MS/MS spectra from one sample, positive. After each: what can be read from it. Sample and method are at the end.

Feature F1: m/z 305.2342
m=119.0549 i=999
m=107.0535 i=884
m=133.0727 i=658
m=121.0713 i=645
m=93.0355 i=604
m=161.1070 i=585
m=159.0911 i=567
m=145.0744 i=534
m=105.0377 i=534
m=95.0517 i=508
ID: Low-mass fragments fit 161.1070 C10H13N2+, 159.0911 C10H11N2+. Commonly read as 159.0911 (tryptophan immonium), though other structures fit. tR 372 s.

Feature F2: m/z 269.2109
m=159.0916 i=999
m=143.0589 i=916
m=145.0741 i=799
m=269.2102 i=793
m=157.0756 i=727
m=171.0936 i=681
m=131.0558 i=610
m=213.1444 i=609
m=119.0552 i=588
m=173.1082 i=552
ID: Not annotated. tR 369 s.

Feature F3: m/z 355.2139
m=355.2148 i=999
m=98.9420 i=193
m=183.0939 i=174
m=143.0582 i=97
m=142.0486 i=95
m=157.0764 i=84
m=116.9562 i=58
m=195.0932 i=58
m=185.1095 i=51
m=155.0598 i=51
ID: Low-mass fragments fit 157.0764 C10H9N2+. tR 410 s.

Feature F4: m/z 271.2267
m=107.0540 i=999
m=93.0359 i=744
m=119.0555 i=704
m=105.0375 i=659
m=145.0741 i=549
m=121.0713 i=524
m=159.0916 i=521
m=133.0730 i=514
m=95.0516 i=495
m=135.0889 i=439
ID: Not annotated. tR 409 s.

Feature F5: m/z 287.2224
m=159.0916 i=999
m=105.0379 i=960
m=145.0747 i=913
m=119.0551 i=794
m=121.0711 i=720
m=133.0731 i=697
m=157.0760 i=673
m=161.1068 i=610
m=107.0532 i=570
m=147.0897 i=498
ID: Low-mass fragments fit 161.1068 C10H13N2+, 159.0916 C10H11N2+, 157.0760 C10H9N2+. Commonly read as 159.0916 (tryptophan immonium), though other structures fit. tR 346 s.

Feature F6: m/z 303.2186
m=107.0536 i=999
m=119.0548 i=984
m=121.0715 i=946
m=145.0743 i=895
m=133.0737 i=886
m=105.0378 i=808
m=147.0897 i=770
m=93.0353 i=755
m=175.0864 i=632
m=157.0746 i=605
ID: Unknown. tR 319 s.

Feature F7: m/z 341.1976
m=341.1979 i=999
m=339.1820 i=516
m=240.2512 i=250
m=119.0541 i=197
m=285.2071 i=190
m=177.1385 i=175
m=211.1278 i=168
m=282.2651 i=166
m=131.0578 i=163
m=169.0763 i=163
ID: Best ion formula, uncertain: C18H29O6+. May be an in-source fragment. tR 337 s.

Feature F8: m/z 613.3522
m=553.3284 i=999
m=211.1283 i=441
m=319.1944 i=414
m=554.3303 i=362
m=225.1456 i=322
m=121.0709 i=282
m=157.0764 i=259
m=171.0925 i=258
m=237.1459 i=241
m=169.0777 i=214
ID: Precursor loses C2H4O2 to 553.3284. Low-mass fragments fit 157.0764 C10H9N2+. tR 434 s.

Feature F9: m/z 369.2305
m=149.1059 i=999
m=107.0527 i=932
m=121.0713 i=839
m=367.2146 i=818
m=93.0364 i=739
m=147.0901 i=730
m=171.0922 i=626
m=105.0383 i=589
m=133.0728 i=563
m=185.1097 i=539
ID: Low-mass fragments fit 171.0922 C11H11N2+. tR 402 s.

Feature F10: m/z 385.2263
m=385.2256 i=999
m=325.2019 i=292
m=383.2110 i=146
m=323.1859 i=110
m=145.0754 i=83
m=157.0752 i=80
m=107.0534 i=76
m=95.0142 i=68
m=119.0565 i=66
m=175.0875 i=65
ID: Unknown. tR 329 s.

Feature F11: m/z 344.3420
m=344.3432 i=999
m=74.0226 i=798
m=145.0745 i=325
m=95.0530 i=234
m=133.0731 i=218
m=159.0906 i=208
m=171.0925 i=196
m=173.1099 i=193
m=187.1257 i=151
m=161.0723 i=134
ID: No annotation. tR 406 s.

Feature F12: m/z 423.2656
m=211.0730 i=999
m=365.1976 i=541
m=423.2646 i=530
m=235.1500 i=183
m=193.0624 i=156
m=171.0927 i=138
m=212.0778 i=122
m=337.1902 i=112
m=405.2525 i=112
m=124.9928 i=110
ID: Best ion formula, uncertain: C26H35N2O3+. tR 355 s.

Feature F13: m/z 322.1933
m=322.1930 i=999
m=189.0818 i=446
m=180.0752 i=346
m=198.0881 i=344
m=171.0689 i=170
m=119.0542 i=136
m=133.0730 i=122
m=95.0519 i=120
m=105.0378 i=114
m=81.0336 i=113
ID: Low-mass fragments fit 81.0336 C5H5O+. tR 349 s.

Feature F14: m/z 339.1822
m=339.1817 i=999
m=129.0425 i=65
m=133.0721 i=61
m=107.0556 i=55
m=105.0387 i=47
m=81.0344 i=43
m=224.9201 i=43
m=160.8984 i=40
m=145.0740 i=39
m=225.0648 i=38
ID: Ion formula C18H27O6+; adduct and structure open. May be an in-source fragment. tR 342 s.

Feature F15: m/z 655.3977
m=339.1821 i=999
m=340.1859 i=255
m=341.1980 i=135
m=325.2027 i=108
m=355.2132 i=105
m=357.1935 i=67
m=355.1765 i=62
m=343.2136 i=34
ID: Ion formula C40H56NaO6+; adduct and structure open. tR 341 s.

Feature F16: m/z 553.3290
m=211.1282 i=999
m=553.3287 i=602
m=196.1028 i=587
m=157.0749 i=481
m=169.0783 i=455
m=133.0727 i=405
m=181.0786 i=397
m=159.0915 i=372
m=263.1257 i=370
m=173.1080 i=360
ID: Low-mass fragments fit 173.1080 C11H13N2+, 159.0915 C10H11N2+. Commonly read as 159.0915 (tryptophan immonium), though other structures fit. tR 435 s.

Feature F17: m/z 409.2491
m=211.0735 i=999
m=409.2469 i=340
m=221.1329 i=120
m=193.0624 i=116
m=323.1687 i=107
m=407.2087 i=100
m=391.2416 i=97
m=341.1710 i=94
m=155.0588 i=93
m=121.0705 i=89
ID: Best ion formula, uncertain: C25H33N2O3+. tR 343 s.

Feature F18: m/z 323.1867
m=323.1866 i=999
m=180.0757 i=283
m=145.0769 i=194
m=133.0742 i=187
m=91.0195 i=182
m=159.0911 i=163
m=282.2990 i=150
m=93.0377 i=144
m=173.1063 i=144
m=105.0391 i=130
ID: Low-mass fragments fit 159.0911 C10H11N2+. Commonly read as 159.0911 (tryptophan immonium), though other structures fit. tR 356 s.

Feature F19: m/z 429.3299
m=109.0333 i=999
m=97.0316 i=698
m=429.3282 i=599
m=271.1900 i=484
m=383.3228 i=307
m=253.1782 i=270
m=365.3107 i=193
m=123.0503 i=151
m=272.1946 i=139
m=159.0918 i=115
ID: Precursor loses CH2O2 to 383.3228. Low-mass fragments fit 159.0918 C10H11N2+. tR 435 s.

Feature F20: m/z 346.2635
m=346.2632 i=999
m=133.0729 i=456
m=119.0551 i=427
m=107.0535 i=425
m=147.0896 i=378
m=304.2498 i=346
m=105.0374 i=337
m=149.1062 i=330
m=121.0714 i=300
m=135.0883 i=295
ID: Not annotated. tR 344 s.

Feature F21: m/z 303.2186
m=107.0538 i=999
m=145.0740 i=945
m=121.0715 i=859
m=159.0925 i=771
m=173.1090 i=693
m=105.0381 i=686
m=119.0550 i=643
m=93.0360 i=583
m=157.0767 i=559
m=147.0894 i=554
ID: Unassigned. tR 429 s.

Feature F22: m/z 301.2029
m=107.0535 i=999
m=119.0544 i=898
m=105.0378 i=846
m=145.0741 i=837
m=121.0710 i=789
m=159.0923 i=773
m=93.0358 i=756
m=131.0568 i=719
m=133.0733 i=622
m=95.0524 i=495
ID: No confident match or formula. tR 389 s.

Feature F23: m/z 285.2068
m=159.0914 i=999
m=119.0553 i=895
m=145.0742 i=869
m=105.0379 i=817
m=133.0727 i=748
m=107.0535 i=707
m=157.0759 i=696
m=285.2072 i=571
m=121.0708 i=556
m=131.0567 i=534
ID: Low-mass fragments fit 159.0914 C10H11N2+, 157.0759 C10H9N2+. Commonly read as 159.0914 (tryptophan immonium), though other structures fit. tR 335 s.

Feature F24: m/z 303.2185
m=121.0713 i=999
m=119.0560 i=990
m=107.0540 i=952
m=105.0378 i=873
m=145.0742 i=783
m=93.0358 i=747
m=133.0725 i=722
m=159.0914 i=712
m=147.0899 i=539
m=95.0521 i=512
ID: Low-mass fragments fit 159.0914 C10H11N2+. Commonly read as 159.0914 (tryptophan immonium), though other structures fit. tR 381 s.

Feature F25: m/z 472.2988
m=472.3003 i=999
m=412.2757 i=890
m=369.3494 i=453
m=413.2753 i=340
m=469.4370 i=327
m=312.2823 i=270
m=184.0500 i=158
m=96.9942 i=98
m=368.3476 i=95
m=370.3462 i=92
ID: Precursor loses C2H4O2 to 412.2757. tR 427 s.

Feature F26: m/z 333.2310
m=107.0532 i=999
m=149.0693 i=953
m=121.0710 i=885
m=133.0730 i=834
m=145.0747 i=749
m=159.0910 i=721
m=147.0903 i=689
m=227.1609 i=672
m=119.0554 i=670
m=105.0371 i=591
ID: No annotation. tR 375 s.

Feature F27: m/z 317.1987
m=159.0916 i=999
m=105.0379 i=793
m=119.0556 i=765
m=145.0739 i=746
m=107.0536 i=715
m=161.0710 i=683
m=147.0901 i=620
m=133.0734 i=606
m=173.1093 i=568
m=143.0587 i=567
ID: Low-mass fragments fit 159.0916 C10H11N2+. Commonly read as 159.0916 (tryptophan immonium), though other structures fit. tR 340 s.

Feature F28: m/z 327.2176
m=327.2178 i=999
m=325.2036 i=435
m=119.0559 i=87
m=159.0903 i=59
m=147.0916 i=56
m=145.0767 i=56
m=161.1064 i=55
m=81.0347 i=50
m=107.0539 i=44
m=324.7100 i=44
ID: Low-mass fragments fit 147.0916 C9H11N2+. tR 343 s.

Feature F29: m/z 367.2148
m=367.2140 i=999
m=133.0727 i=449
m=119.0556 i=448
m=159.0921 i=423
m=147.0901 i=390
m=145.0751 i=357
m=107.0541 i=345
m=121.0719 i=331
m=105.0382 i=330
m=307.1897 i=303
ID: Low-mass fragments fit 159.0921 C10H11N2+. Commonly read as 159.0921 (tryptophan immonium), though other structures fit. tR 394 s.

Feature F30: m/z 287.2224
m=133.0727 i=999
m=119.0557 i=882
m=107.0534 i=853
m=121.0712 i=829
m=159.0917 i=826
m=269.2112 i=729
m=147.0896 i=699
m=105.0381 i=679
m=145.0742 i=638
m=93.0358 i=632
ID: Precursor loses H2O to 269.2112. Low-mass fragments fit 159.0917 C10H11N2+. Commonly read as 159.0917 (tryptophan immonium), though other structures fit. tR 385 s.

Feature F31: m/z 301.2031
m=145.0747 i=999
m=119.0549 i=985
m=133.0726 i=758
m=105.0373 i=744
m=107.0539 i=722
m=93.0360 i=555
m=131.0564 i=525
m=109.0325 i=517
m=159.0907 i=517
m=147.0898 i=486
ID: Not annotated. tR 316 s.

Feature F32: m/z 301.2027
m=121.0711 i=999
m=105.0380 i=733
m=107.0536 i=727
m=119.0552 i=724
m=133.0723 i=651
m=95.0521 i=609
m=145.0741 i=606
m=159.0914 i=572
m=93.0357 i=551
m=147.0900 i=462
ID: Low-mass fragments fit 159.0914 C10H11N2+. Commonly read as 159.0914 (tryptophan immonium), though other structures fit. tR 355 s.

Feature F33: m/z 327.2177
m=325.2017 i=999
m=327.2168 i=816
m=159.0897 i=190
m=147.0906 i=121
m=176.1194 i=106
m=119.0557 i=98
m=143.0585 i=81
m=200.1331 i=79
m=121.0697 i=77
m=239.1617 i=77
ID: Unassigned. tR 320 s.

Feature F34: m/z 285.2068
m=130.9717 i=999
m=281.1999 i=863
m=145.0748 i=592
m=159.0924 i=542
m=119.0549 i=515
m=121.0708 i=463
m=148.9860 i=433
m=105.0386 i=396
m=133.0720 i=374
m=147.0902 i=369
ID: No annotation. tR 390 s.

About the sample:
Sample origin: Sarcophyton glaucum
MS platform: maXis
Preparation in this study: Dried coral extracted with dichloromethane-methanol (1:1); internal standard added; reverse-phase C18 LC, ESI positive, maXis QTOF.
This injection: latitude and longitude as deposited: 7.08 N, 134.26 E; genotype: clade F; material: soft coral tissue, dried; method: C18 reverse phase, ESI positive, maXis; extract: dichloromethane-methanol (1:1)
Title: Sarcophyton coral samples from Palau
